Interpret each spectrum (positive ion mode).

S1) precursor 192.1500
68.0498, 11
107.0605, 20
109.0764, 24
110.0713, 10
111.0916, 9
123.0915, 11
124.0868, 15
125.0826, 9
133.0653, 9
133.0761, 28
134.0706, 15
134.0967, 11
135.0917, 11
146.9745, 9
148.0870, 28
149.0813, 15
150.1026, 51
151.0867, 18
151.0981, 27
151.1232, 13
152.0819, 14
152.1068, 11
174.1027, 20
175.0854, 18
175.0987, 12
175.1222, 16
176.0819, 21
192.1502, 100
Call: Tentative composition C11H18N3+. This spectrum alone may not be enough to confirm it. Retention time: 11.8 min.
Peaks:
  m/z 192.1502 precursor
  m/z 175.1222 C11H15N2+
  m/z 151.1232 C9H15N2+
  m/z 150.1026 C8H12N3+
  m/z 148.0870 C8H10N3+
  m/z 135.0917 C8H11N2+
  m/z 134.0967 C9H12N+
  m/z 134.0706 C7H8N3+
  m/z 133.0761 C8H9N2+
  m/z 124.0868 C6H10N3+
  m/z 123.0915 C7H11N2+
  m/z 111.0916 C6H11N2+
  m/z 110.0713 C5H8N3+
  m/z 109.0764 C6H9N2+
  m/z 107.0605 C6H7N2+
  m/z 68.0498 C4H6N+
Possible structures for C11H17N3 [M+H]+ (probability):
  2-cyclohexyl-4,6-dimethyl-1,3,5-triazine, Cc1nc(C)nc(C2CCCCC2)n1 (0.24)
  none of these (0.76)

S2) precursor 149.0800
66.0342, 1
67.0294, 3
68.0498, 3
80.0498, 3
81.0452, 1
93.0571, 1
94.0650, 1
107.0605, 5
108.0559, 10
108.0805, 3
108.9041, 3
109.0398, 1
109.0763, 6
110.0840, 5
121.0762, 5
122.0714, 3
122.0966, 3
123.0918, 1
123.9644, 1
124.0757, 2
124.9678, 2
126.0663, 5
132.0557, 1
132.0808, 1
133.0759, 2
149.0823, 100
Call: Fragments with one fitting formula: 81.0452 C4H5N2+, 80.0498 C5H6N+, 68.0498 C4H6N+, 67.0294 C3H3N2+, 66.0342 C4H4N+. Retention time: 11.7 min.

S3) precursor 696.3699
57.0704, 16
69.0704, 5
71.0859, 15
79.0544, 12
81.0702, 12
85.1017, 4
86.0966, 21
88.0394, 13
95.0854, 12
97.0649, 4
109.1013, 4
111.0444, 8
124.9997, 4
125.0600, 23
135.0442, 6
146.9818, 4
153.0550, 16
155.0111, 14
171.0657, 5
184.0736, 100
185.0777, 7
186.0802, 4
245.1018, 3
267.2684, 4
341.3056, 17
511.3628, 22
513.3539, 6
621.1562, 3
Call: Fragments with one fitting formula: 153.0550 C8H9O3+, 125.0600 C7H9O2+, 111.0444 C6H7O2+, 95.0854 C7H11+, 88.0394 C3H6NO2+, 86.0966 C5H12N+, 81.0702 C6H9+, 79.0544 C6H7+, 71.0859 C5H11+, 57.0704 C4H9+. Retention time: 7.0 min.

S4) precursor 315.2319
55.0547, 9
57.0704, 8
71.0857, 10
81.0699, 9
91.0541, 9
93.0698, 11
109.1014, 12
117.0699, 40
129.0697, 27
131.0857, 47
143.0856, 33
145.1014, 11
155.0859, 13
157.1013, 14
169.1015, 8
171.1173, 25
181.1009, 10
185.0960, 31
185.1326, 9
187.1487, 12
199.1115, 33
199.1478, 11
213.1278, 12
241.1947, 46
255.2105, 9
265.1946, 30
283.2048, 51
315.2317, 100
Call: Composition C21H31O2+; not identified further. Retention time: 6.7 min.
Peaks:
  m/z 315.2317 precursor
  m/z 265.1946 C20H25+
  m/z 255.2105 C19H27+
  m/z 241.1947 C18H25+
  m/z 213.1278 C15H17O+
  m/z 199.1478 C15H19+
  m/z 199.1115 C14H15O+
  m/z 187.1487 C14H19+
  m/z 185.1326 C14H17+
  m/z 185.0960 C13H13O+
  m/z 171.1173 C13H15+
  m/z 169.1015 C13H13+
  m/z 157.1013 C12H13+
  m/z 155.0859 C12H11+
  m/z 145.1014 C11H13+
  m/z 143.0856 C11H11+
  m/z 131.0857 C10H11+
  m/z 129.0697 C10H9+
  m/z 117.0699 C9H9+
  m/z 109.1014 C8H13+
  m/z 93.0698 C7H9+
  m/z 91.0541 C7H7+
  m/z 81.0699 C6H9+
  m/z 71.0857 C5H11+
  m/z 57.0704 C4H9+
  m/z 55.0547 C4H7+

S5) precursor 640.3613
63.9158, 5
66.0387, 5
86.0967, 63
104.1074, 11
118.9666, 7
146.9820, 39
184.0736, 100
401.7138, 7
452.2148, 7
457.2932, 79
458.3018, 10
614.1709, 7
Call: Fragments with one fitting formula: 104.1074 C5H14NO+, 86.0967 C5H12N+. Retention time: 6.4 min.

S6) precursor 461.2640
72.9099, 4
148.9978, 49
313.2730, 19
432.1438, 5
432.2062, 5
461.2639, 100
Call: Ion C21H43NaO7P+, likely [M+Na]+ of C21H43O7P; structure open. Retention time: 7.2 min.
Peaks:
  m/z 461.2639 precursor
  m/z 313.2730 C19H37O3+
  m/z 148.9978 C2H7NaO4P+
Possible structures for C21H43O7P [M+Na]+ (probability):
  CCCCCCCCCCCCCCCC(=O)OCC(O)COP(=O)(O)OCC (0.40)
  CCCCCCCCCCCCCCCC(=O)OCC(O)COP(=O)(OC)OC (0.15)
  none of these (0.45)

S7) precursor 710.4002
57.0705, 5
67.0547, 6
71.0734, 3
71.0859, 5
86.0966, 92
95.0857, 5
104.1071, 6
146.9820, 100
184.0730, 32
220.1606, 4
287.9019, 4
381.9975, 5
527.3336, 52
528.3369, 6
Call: Fragments with one fitting formula: 104.1071 C5H14NO+, 86.0966 C5H12N+, 67.0547 C5H7+. Ranked ion formulas (unconfirmed): C35H62NNaO10P+ (score 0.36, explains 93%). Retention time: 6.9 min.

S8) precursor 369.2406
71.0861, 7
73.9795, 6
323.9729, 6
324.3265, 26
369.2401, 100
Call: Composition C22H34NaO3+; not identified further. This ion alone may not settle the call. Retention time: 7.1 min.

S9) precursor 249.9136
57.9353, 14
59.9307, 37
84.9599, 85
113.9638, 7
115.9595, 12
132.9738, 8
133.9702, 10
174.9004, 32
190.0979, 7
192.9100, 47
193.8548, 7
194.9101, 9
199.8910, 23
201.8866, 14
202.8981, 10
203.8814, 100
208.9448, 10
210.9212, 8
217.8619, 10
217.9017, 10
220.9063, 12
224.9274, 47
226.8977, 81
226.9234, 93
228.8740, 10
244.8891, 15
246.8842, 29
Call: Likely inorganic or metal-containing ion. Retention time: 11.9 min.

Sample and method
Organism: Mus musculus
Acquired on: Q Exactive
Preparation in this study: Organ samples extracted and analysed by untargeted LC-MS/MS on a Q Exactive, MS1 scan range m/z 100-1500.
Sex: female
Title: ABX 3D Mouse Plates 22-28
